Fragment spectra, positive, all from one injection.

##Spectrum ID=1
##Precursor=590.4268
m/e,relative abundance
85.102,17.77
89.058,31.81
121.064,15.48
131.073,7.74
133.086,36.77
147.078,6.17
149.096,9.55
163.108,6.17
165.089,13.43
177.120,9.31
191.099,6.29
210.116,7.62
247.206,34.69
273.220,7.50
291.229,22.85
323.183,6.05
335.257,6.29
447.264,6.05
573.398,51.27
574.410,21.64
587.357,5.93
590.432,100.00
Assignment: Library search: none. No formula scored well. Fragments with one fitting formula: 149.096 C10H13O+, 133.086 C6H13O3+, 121.064 C8H9O+, 85.102 C6H13+. Possible markers: 133.086 (polyethylene glycol unit). RT 384 s.

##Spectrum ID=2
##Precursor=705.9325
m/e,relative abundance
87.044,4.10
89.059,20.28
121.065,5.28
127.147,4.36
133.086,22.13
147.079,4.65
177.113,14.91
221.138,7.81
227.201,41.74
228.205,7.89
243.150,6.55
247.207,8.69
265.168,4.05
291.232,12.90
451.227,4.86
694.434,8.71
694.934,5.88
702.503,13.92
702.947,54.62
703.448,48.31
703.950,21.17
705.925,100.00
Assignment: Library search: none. No formula scored well. Fragments with one fitting formula: 133.086 C6H13O3+, 121.065 C8H9O+, 89.059 C4H9O2+, 87.044 C4H7O2+. Possible markers: 133.086 (polyethylene glycol unit), 89.059 (polyethylene glycol unit). RT 373 s.

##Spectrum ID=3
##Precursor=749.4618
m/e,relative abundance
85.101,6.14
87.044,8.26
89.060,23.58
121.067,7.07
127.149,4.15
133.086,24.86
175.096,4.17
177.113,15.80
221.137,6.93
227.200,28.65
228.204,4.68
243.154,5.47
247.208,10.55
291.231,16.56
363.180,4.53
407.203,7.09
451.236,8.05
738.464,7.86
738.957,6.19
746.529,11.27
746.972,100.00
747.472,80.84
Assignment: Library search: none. No formula scored well. Fragments with one fitting formula: 133.086 C6H13O3+, 89.060 C4H9O2+, 87.044 C4H7O2+, 85.101 C6H13+. Possible markers: 133.086 (polyethylene glycol unit), 89.060 (polyethylene glycol unit). RT 371 s.

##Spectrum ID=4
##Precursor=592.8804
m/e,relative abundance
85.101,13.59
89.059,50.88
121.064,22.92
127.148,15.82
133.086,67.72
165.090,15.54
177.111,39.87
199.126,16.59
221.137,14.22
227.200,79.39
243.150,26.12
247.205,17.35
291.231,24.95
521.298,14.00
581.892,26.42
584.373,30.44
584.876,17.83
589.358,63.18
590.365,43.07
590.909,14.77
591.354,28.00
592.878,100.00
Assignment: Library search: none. No formula scored well. Fragments with one fitting formula: 133.086 C6H13O3+, 127.148 C9H19+, 121.064 C8H9O+, 85.101 C6H13+. Possible markers: 133.086 (polyethylene glycol unit). RT 374 s.

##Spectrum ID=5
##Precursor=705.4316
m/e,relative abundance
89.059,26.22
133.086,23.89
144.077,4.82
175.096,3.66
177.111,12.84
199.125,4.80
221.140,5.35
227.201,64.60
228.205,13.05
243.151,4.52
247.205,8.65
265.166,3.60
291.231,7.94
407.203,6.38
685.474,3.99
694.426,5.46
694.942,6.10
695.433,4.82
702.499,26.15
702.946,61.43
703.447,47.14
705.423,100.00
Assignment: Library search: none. No formula scored well. Fragments with one fitting formula: 144.077 C5H10N3O2+, 89.059 C4H9O2+. Possible markers: 89.059 (polyethylene glycol unit). RT 373 s.

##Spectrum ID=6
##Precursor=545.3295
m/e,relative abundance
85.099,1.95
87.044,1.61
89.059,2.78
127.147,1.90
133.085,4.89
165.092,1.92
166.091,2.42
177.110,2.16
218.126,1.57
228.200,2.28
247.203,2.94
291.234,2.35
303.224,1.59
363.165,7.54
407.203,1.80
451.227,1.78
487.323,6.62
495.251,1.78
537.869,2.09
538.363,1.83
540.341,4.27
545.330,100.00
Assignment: Ion formula C26H50NaO10+; adduct and structure open. This scan alone may not settle the call. RT 376 s.

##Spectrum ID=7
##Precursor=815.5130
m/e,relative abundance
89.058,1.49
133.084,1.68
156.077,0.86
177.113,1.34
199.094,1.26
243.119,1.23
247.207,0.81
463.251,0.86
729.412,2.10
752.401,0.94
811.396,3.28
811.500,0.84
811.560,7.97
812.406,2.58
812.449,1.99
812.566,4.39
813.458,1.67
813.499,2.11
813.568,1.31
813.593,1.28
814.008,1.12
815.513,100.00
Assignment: Ion formula probably C41H76NaO14+. This ion alone may not settle the call. RT 379 s.

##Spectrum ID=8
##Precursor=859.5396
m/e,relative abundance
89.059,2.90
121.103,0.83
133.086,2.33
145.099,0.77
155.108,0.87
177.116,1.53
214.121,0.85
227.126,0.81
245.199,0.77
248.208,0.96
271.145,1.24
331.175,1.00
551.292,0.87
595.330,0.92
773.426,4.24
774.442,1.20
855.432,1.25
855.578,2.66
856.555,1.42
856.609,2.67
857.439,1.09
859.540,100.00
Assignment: Ion formula probably C43H80NaO15+. This scan alone may not settle the call. RT 378 s.

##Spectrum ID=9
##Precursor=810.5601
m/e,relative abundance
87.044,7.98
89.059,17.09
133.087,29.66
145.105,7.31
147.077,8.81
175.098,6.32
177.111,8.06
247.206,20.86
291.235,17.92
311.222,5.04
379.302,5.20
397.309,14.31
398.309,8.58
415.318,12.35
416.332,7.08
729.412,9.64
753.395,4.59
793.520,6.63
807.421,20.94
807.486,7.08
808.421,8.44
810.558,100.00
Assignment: Ion formula probably C41H80NO14+. This scan alone may not settle the call. RT 379 s.

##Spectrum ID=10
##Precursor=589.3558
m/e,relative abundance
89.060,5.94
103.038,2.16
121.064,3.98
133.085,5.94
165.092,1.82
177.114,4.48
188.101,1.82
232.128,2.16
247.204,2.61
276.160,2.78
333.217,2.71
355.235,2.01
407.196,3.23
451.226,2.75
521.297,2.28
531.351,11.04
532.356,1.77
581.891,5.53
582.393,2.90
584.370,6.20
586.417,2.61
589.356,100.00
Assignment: Ion formula C28H54NaO11+; adduct and structure open. This scan alone may not settle the call. RT 375 s.

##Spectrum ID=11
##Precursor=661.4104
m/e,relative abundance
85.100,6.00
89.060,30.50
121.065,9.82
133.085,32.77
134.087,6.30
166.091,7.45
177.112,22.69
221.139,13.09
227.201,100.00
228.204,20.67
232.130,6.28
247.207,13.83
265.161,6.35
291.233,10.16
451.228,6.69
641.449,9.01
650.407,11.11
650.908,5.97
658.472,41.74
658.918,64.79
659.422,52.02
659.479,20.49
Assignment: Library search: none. No formula scored well. Fragments with one fitting formula: 121.065 C8H9O+, 89.060 C4H9O2+. Possible markers: 89.060 (polyethylene glycol unit). RT 373 s.

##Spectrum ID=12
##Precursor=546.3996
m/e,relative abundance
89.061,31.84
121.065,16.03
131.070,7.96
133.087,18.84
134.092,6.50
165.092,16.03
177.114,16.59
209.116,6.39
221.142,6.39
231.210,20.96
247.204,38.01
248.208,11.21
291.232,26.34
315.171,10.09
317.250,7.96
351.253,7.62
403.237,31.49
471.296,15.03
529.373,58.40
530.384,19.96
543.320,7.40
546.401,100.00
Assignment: Ion formula probably C29H56NO8+. RT 384 s.

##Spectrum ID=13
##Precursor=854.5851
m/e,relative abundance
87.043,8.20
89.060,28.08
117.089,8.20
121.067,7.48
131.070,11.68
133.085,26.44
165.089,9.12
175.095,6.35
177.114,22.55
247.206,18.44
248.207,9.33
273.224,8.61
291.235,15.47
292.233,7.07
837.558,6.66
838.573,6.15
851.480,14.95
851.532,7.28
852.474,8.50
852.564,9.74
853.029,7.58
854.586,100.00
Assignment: Ion formula probably C43H84NO15+. This scan alone may not settle the call. RT 378 s.

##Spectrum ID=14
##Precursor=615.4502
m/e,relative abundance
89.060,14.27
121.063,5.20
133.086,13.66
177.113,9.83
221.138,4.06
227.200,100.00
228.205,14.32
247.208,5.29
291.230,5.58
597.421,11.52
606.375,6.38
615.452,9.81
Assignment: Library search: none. No formula scored well. Fragments with one fitting formula: 133.086 C6H13O3+, 89.060 C4H9O2+. RT 374 s.

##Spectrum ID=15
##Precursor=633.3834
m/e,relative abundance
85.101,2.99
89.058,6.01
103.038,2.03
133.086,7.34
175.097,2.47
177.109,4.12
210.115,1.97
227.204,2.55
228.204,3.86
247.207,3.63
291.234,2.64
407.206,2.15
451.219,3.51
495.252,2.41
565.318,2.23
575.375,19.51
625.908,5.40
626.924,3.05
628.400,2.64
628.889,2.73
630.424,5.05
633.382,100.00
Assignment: Ion formula C30H58NaO12+; adduct and structure open. This ion alone may not settle the call. RT 375 s.

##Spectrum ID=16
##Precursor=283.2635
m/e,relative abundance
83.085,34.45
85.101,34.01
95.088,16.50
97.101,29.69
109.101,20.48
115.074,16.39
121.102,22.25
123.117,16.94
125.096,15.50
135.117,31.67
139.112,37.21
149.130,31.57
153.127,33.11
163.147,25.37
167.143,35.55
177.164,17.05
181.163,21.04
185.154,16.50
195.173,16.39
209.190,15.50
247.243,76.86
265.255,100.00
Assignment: Ion formula C18H35O2+; adduct and structure open. RT 386 s.

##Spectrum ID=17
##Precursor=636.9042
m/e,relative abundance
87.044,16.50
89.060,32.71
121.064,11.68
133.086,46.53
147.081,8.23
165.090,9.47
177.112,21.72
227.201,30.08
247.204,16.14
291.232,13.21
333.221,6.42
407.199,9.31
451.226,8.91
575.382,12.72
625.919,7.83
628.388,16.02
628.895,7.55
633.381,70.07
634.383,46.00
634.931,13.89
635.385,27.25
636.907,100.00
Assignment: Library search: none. No formula scored well. Fragments with one fitting formula: 133.086 C6H13O3+, 89.060 C4H9O2+, 87.044 C4H7O2+. Possible markers: 133.086 (polyethylene glycol unit), 89.060 (polyethylene glycol unit). RT 374 s.

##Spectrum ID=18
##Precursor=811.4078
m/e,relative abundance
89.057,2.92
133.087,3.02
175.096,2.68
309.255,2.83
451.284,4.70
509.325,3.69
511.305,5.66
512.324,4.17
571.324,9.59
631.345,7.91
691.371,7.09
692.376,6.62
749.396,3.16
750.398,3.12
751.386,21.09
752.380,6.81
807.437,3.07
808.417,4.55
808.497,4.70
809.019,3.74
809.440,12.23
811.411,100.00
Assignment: Ion formula probably C39H64NaO16+. This scan alone may not settle the call. RT 388 s.

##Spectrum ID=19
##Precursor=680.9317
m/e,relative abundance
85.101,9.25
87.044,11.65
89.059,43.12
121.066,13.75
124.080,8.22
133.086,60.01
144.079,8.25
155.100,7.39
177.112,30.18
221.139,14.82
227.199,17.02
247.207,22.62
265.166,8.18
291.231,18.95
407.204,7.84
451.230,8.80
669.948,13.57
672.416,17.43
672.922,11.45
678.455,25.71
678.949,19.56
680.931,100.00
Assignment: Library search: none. No formula scored well. Fragments with one fitting formula: 133.086 C6H13O3+, 89.059 C4H9O2+, 87.044 C4H7O2+, 85.101 C6H13+. Possible markers: 133.086 (polyethylene glycol unit), 89.059 (polyethylene glycol unit). RT 372 s.

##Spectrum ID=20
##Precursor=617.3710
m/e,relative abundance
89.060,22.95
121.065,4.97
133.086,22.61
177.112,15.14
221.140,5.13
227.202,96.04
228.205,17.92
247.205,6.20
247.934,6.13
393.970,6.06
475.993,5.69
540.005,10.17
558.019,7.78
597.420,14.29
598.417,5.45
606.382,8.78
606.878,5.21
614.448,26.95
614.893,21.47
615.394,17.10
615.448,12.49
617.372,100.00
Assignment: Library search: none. No formula scored well. Fragments with one fitting formula: 133.086 C6H13O3+, 121.065 C8H9O+, 89.060 C4H9O2+. Possible markers: 133.086 (polyethylene glycol unit), 89.060 (polyethylene glycol unit). RT 374 s.

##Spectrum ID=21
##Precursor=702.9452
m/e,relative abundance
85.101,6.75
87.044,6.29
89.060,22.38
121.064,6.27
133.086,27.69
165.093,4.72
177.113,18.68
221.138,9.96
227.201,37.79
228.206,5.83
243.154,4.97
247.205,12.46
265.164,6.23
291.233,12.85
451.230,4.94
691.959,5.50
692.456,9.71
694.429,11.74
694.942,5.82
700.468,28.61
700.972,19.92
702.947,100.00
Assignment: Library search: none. No formula scored well. Fragments with one fitting formula: 133.086 C6H13O3+, 89.060 C4H9O2+, 87.044 C4H7O2+, 85.101 C6H13+. Possible markers: 133.086 (polyethylene glycol unit), 89.060 (polyethylene glycol unit). RT 372 s.

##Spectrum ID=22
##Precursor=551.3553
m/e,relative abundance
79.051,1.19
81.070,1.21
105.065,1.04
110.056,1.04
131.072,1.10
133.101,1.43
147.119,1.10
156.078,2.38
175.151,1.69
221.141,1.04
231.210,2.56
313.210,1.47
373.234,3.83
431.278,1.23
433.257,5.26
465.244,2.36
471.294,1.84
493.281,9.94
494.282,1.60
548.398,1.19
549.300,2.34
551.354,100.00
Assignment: Ion formula probably C29H52NaO8+. This ion alone may not settle the call. RT 384 s.

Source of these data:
Species: Homo sapiens
Instrument: maXis
Study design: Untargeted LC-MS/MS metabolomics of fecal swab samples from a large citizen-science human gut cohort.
Clinical group: unhealthy (not otherwise specified)
Material: feces
Extract: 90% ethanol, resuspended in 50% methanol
Study: AmericanGut3K dataset
Repository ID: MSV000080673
